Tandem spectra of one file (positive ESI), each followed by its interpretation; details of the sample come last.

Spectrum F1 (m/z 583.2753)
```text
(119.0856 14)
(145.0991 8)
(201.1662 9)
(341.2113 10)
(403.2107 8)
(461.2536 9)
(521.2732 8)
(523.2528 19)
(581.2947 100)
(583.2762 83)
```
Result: Fragments with one fitting formula: 119.0856 C9H11+. RT 4.1 min.

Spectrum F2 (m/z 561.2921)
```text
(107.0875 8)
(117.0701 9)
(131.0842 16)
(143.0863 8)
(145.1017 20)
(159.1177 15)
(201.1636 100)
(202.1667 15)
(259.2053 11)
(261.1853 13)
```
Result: Fragments with one fitting formula: 159.1177 C12H15+, 145.1017 C11H13+, 143.0863 C11H11+, 117.0701 C9H9+. RT 4.2 min.

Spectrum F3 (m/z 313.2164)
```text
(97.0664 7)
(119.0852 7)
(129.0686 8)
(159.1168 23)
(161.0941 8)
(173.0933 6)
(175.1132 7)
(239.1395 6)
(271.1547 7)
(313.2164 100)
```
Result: Ion formula C21H29O2+; adduct and structure open. RT 4.1 min.

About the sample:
Organism: Homo sapiens
Mass spectrometer: maXis
Preparation in this study: Fecal samples extracted with ethanol; C18 reversed-phase UPLC on a Bruker maXis Impact, positive-mode LC-MS/MS.
Study design: Fecal samples from American Gut Project participants, a subset chosen for high or low plant consumption.
Material: feces
Extract: ethanol
Method: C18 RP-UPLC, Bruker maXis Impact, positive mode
Title: AGP high/low plant consumption subset
Keywords: fecal, human
